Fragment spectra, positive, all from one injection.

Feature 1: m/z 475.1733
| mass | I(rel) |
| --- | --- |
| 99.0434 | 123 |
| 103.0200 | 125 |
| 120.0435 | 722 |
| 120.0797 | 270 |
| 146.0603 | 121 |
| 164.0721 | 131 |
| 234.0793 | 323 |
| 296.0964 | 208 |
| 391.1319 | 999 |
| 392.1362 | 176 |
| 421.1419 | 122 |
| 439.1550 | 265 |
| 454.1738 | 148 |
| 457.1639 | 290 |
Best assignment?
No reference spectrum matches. Ranked ion formulas (unconfirmed): C20H31N2O9S+ 0.17. Neutral losses: H2O to 457.1639, 2 H2O to 439.1550, 3 H2O to 421.1419. Retention 4.3 min.

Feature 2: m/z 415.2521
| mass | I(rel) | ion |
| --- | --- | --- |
| 116.0694 | 106 |  |
| 122.0607 | 94 |  |
| 133.0856 | 999 | C6H13O3+ |
| 134.0876 | 96 |  |
| 139.0874 | 380 |  |
| 147.0575 | 115 |  |
| 149.0230 | 256 | C8H5O3+ |
| 165.0663 | 200 |  |
| 177.1117 | 227 | C8H17O4+ |
| 178.0617 | 167 |  |
| 192.0769 | 291 |  |
| 199.1443 | 129 |  |
| 240.0792 | 236 |  |
| 253.1544 | 244 |  |
Identity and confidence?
[M+H]+ of C18H38O10; a weak lead is Nonaethylene glycol, OCCOCCOCCOCCOCCOCCOCCOCCOCCO or something close to it. Another ion of the same compound would help confirm this. Retention 4.4 min.

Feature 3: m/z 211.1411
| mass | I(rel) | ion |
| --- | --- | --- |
| 98.0586 | 895 | C5H8NO+ |
| 103.0534 | 392 | C8H7+ |
| 110.0592 | 192 | C6H8NO+ |
| 114.0904 | 641 | C6H12NO+ (C5H7NO lost) |
| 120.0798 | 999 | C8H10N+ (C3H9NO2 lost) |
| 123.0905 | 234 | C7H11N2+ (C4H8O2 lost) |
| 135.0909 | 764 | C8H11N2+ (C3H8O2 lost) |
| 136.0991 | 440 |  |
| 138.1275 | 390 | C9H16N+ (C2H3NO2 lost) |
| 154.0735 | 564 |  |
| 165.1384 | 526 | C10H17N2+ (CH2O2 lost) |
| 183.1501 | 304 | C10H19N2O+ (CO lost) |
| 195.0919 | 539 |  |
| 211.1445 | 610 | C11H19N2O2+ (precursor) |
What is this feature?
Best ion formula, uncertain: C11H19N2O2+. Retention 4.4 min.
Candidates for C11H18N2O2 [M+H]+, with the chance of each: 30% Cyclo(proline-leucine), CC(C)CC1NC(=O)C2CCCN2C1=O; 70% something else

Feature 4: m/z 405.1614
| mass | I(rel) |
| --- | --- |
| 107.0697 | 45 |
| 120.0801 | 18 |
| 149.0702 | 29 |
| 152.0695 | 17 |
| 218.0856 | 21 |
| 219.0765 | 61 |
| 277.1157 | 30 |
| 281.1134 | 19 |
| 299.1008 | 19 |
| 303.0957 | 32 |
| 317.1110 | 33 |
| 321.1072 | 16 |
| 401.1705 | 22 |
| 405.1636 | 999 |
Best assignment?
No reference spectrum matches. No confident formula. Retention 4.5 min.

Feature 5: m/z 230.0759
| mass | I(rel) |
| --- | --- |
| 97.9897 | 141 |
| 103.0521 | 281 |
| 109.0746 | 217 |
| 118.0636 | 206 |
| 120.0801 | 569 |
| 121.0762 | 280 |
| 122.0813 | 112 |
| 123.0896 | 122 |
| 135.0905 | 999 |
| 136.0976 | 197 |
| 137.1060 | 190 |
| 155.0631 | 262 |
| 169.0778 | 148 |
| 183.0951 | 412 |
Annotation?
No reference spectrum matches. Ranked ion formulas (unconfirmed): C9H16N3S2+ 0.86. The first would be C9H15N3S2 as [M+H]+. Under C9H16N3S2+: assigned ions: 183.0951 C9H15N2S+, 169.0778 C8H13N2S+, 155.0631 C7H11N2S+, 137.1060 C8H13N2+, 135.0905 C8H11N2+, 123.0896 C7H11N2+, 121.0762 C7H9N2+, 120.0801 C8H10N+, 118.0636 C8H8N+, 109.0746 C6H9N2+, 103.0521 C8H7+. Retention 4.5 min.

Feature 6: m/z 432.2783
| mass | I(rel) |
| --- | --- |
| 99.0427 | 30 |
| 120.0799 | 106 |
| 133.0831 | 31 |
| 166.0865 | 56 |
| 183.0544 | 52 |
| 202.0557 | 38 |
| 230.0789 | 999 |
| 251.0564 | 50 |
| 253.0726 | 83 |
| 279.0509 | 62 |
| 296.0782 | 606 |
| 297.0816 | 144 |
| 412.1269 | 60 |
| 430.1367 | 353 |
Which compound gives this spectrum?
Best ion formula, uncertain: C18H42NO10+. A better scan would help confirm this. Retention 4.5 min.

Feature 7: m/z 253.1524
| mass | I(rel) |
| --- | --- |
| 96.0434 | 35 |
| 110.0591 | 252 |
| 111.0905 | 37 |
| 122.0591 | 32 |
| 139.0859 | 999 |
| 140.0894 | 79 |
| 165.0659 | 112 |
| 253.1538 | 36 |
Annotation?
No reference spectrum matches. Ranked ion formulas (unconfirmed): C13H21N2O3+ 0.80. The first would be C13H20N2O3 as [M+H]+. Under C13H21N2O3+: fragments: 165.0659 C8H9N2O2+, 139.0859 C7H11N2O+, 110.0591 C6H8NO+. Retention 4.6 min.

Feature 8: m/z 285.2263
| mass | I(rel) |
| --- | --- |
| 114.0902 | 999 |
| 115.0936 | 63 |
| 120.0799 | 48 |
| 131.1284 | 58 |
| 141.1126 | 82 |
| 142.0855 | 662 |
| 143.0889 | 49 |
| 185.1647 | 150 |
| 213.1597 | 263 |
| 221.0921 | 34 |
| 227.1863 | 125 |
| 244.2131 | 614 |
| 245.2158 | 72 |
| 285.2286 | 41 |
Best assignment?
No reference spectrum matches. Ranked ion formulas (unconfirmed): C14H29N4O2+ 0.13. Low-mass fragments fit 131.1284 C5H15N4+. Retention 4.6 min.

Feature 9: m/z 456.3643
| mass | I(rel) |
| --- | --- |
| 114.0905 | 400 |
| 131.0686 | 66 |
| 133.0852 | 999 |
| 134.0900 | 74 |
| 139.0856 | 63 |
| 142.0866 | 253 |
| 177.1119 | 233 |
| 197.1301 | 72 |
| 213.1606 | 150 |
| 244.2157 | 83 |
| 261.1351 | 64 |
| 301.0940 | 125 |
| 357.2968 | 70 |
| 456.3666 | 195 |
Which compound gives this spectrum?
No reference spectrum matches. Ranked ion formulas (unconfirmed): C26H50NO5+ 0.67. Under C26H50NO5+: fragments: 357.2968 C21H41O4+, 213.1606 C16H21+, 197.1301 C15H17+, 142.0866 C7H12NO2+, 131.0686 C6H11O3+, 114.0905 C6H12NO+. Retention 4.7 min.

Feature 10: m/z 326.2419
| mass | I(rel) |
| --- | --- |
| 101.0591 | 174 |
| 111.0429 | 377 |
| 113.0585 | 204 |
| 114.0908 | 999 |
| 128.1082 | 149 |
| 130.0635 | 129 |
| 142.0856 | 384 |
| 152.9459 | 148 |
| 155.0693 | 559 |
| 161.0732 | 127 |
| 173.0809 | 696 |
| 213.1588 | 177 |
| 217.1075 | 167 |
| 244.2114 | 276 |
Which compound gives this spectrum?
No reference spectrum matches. Ranked ion formulas (unconfirmed): C17H32N3O3+ 0.16; C15H37NO4P+ 0.15. Retention 4.7 min.

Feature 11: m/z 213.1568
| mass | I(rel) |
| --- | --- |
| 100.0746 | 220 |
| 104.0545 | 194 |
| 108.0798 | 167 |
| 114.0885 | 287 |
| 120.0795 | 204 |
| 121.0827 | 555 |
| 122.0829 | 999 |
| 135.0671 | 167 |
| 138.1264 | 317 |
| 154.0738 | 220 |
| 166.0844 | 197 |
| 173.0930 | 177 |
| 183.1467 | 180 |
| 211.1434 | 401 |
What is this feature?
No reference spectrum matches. No confident formula. Neutral losses: CH2O to 183.1467, C2H5NO2 to 138.1264. Retention 4.7 min.

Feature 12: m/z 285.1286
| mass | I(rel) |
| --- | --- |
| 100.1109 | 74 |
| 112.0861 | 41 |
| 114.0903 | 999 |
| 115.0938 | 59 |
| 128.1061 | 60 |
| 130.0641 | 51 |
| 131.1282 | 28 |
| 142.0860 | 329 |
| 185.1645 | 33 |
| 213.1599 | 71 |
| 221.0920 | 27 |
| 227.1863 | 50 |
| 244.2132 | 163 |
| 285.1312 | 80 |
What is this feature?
The ion is C12H22NaO6+. Another ion of the same compound would help confirm this. Much of the strong signal is not assigned to this ion. Retention 4.7 min.

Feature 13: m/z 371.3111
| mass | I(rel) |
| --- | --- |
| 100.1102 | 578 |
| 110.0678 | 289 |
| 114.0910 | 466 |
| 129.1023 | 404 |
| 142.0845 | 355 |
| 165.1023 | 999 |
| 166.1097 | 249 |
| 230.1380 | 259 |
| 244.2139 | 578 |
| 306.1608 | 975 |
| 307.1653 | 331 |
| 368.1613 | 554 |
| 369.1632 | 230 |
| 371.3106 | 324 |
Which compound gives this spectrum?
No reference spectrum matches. No confident formula. Low-mass fragments fit 100.1102 C6H14N+. Retention 4.8 min.

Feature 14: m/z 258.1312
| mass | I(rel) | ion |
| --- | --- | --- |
| 96.0430 | 415 | C5H6NO+ |
| 110.0589 | 201 | C6H8NO+ |
| 111.0430 | 256 | C6H7O2+ |
| 112.0506 | 125 |  |
| 113.0587 | 262 | C6H9O2+ |
| 128.0696 | 242 | C6H10NO2+ |
| 129.0539 | 205 | C6H9O3+ |
| 148.1116 | 296 | C10H14N+ |
| 152.1063 | 999 | C9H14NO+ |
| 153.1095 | 92 |  |
| 166.1227 | 217 | C10H16NO+ (C2H4O4 lost) |
| 194.1174 | 674 | C11H16NO2+ (CH2O2 + H2O lost) |
| 195.1205 | 97 |  |
| 212.1275 | 200 | C11H18NO3+ (CH2O2 lost) |
Identity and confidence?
Ion C12H20NO5+, likely [M+H]+ of C12H19NO5; structure open. Retention 4.8 min.

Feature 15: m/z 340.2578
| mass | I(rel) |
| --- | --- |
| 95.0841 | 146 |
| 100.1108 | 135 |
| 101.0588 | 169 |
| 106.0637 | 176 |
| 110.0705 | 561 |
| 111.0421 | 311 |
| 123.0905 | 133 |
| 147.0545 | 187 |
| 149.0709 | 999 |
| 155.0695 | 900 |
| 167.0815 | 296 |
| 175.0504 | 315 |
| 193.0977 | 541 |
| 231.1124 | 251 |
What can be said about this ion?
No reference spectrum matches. Ranked ion formulas (unconfirmed): C18H34N3O3+ 0.25. Low-mass fragments fit 100.1108 C6H14N+. Retention 4.9 min.

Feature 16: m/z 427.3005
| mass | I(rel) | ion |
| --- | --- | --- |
| 98.0826 | 160 |  |
| 99.0904 | 968 | C5H11N2+ |
| 100.0743 | 418 | C5H10NO+ |
| 128.1060 | 360 | C7H14NO+ |
| 141.1121 | 327 | C6H13N4+ |
| 142.0971 | 312 | C6H12N3O+ |
| 144.0806 | 142 | C10H10N+ |
| 195.1491 | 172 | C11H19N2O+ |
| 212.1752 | 171 | C11H22N3O+ |
| 237.1686 | 149 | C12H21N4O+ |
| 367.2698 | 306 | C19H35N4O3+ (CH4N2O lost) |
| 409.2923 | 898 | C20H37N6O3+ (H2O lost) |
| 410.2952 | 196 |  |
| 427.3026 | 999 | C20H39N6O4+ (precursor) |
Annotation?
Likely leupeptin, CC(=O)NC(CC(C)C)C(=O)NC(CC(C)C)C(=O)NC(C=O)CCCNC(=N)N or a close isomer (C20H38N6O4, [M+H]+). Class: Carboxylic acids and derivatives. Retention 4.9 min.
Candidates for C20H38N6O4 [M+H]+, with the chance of each: 24% leupeptin, CC(=O)NC(CC(C)C)C(=O)NC(CC(C)C)C(=O)NC(C=O)CCCNC(=N)N; 3% Acetyl-leucyl-isoleucyl-argininal, CCC(C)C(NC(=O)C(CC(C)C)NC(C)=O)C(=O)NC(C=O)CCCNC(=N)N; 73% something else

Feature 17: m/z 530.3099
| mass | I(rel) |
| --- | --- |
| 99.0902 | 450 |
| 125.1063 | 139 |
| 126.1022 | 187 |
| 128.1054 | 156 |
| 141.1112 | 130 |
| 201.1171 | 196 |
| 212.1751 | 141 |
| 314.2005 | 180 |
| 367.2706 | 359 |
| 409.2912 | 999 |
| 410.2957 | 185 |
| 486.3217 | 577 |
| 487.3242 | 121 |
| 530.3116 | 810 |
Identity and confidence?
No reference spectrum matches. No confident formula. Neutral losses: CO2 to 486.3217. Low-mass fragments fit 99.0902 C5H11N2+. Retention 4.9 min.

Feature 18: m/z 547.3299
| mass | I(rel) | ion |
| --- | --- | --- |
| 111.0434 | 41 | C6H7O2+ |
| 117.0894 | 30 |  |
| 131.0692 | 57 | C6H11O3+ |
| 133.0853 | 999 | C6H13O3+ |
| 134.0263 | 48 |  |
| 134.0883 | 74 |  |
| 149.0696 | 65 |  |
| 173.0795 | 109 | C8H13O4+ |
| 175.0962 | 31 |  |
| 177.1122 | 266 | C8H17O4+ |
| 193.0966 | 39 |  |
| 217.1058 | 112 | C10H17O5+ |
| 221.1376 | 72 | C10H21O5+ |
| 365.1722 | 39 |  |
Which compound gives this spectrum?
[M+H]+ of C24H50O13, probably dodecaethylene glycol, OCCOCCOCCOCCOCCOCCOCCOCCOCCOCCOCCOCCO. Class: Organooxygen compounds. Retention 5.0 min.
Candidates for C24H50O13 [M+H]+, with the chance of each: 83% dodecaethylene glycol, OCCOCCOCCOCCOCCOCCOCCOCCOCCOCCOCCOCCO; 17% something else

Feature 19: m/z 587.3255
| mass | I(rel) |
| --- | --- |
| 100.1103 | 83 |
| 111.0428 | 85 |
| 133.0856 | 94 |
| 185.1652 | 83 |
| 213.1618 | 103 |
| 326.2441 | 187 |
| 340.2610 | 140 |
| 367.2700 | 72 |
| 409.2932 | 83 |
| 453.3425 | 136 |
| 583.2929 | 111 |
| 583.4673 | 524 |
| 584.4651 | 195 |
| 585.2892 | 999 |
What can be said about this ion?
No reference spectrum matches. No confident formula. Low-mass fragments fit 100.1103 C6H14N+. Retention 5.0 min.

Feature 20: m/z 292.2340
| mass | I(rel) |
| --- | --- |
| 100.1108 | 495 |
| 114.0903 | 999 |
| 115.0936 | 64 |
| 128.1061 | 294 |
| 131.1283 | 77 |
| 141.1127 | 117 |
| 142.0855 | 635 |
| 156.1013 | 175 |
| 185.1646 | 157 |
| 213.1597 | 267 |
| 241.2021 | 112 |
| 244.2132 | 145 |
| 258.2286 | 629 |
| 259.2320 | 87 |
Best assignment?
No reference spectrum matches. No confident formula. Low-mass fragments fit 131.1283 C5H15N4+, 100.1108 C6H14N+. Retention 5.0 min.

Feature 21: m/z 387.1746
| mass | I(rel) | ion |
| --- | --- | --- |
| 107.0691 | 504 | C4H11O3+ |
| 111.0430 | 47 | C6H7O2+ |
| 147.0547 | 88 | C8H7N2O+ |
| 149.0705 | 185 | C8H9N2O+ |
| 155.0694 | 54 | C8H11O3+ |
| 175.0504 | 203 | C9H7N2O2+ |
| 193.0608 | 122 | C9H9N2O3+ |
| 193.0965 | 97 | C10H13N2O2+ |
| 219.0764 | 999 |  |
| 220.0798 | 116 |  |
| 237.0871 | 75 |  |
| 259.1081 | 45 | C14H15N2O3+ |
| 281.1135 | 98 | C13H17N2O5+ |
| 325.1396 | 158 | C15H21N2O6+ (C2H6O2 lost) |
Which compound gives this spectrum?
The ion is C17H27N2O8+. Class: Benzene and substituted derivatives. Retention 5.0 min.

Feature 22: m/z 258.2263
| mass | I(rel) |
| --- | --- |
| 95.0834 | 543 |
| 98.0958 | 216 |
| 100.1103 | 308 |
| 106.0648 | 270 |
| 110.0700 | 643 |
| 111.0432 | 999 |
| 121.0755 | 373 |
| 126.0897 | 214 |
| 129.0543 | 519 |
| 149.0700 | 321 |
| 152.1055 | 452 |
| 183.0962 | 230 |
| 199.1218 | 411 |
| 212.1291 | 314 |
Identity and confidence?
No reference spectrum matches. No confident formula. Low-mass fragments fit 100.1103 C6H14N+, 98.0958 C6H12N+. Retention 5.0 min.

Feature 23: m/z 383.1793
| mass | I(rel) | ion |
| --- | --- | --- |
| 107.0691 | 140 | C4H11O3+ |
| 111.0429 | 334 | C6H7O2+ |
| 149.0703 | 999 | C8H9N2O+ |
| 155.0697 | 540 | C8H11O3+ |
| 167.0815 | 133 | C8H11N2O2+ |
| 173.0808 | 164 | C8H13O4+ |
| 175.0499 | 170 | C9H7N2O2+ |
| 193.0971 | 383 | C10H13N2O2+ |
| 213.1022 | 119 |  |
| 231.1127 | 330 | C13H15N2O2+ |
| 259.1077 | 464 |  |
| 303.1340 | 106 | C16H19N2O4+ (C2H8O3 lost) |
| 321.1443 | 132 | C16H21N2O5+ (C2H6O2 lost) |
| 365.1706 | 165 | C18H25N2O6+ (H2O lost) |
What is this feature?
Ion C18H27N2O7+, likely [M+H]+ of C18H26N2O7; structure open. A better scan would help confirm this. Retention 5.1 min.

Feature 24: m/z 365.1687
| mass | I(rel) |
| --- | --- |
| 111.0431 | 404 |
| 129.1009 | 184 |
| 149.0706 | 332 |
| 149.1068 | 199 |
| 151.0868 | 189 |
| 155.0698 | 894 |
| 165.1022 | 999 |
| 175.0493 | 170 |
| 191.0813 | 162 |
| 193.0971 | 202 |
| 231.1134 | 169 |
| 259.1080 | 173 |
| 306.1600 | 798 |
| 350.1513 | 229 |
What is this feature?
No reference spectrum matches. No confident formula. Retention 5.1 min.

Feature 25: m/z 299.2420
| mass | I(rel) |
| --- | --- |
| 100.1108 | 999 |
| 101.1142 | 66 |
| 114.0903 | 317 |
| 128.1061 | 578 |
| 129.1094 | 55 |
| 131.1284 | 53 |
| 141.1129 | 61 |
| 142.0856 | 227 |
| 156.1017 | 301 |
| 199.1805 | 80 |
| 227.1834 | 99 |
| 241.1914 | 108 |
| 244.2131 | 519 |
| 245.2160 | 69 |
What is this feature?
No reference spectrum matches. Ranked ion formulas (unconfirmed): C15H31N4O2+ 0.18. Low-mass fragments fit 131.1284 C5H15N4+, 100.1108 C6H14N+. Retention 5.1 min.

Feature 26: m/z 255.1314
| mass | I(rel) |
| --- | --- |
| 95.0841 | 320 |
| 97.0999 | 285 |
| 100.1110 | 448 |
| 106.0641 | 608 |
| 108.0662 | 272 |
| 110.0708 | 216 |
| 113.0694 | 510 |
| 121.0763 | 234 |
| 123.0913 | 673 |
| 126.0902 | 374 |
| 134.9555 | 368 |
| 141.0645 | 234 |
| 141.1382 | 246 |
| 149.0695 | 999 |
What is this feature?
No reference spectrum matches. Ranked ion formulas (unconfirmed): C12H19N2O4+ 0.38. Neutral losses: C5H7NO3 to 126.0902, C5H8O4 to 123.0913. Low-mass fragments fit 141.1382 C8H17N2+, 100.1110 C6H14N+, 97.0999 C7H13+. Retention 5.1 min.

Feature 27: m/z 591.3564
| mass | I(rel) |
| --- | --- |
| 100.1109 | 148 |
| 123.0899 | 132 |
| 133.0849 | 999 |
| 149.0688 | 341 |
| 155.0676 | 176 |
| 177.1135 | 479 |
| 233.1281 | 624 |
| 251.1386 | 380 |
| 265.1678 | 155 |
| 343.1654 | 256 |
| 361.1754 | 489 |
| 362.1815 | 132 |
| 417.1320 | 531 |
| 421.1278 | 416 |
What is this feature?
Best ion formula, uncertain: C26H55O14+. A better scan would help confirm this. Much of the strong signal is not assigned to this ion. Retention 5.1 min.

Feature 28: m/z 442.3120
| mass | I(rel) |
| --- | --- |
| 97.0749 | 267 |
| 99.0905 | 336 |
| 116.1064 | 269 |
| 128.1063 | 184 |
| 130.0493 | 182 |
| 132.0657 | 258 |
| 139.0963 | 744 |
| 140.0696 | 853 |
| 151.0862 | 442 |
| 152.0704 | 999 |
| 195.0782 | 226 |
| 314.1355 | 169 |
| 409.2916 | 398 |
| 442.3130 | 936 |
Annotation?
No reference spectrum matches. No confident formula. Low-mass fragments fit 99.0905 C5H11N2+. Retention 5.1 min.

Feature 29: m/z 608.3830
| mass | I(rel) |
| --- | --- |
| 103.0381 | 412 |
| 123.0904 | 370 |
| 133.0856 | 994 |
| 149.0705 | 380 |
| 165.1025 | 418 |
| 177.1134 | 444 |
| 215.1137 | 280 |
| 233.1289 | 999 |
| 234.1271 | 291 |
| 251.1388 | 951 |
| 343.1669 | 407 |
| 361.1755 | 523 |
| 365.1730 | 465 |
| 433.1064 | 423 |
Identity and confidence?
Best ion formula, uncertain: C26H58NO14+. A better scan would help confirm this. Retention 5.2 min.

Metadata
Source: Photorhabdus or Xenorhabdus
Acquired on: impact
Preparation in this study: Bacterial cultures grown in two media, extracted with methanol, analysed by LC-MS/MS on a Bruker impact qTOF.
Extract: methanol
Material: bacterial culture extract
Method: Bruker impact qTOF LC-MS/MS
Data set: PhotoXeno Thai screen
Tags: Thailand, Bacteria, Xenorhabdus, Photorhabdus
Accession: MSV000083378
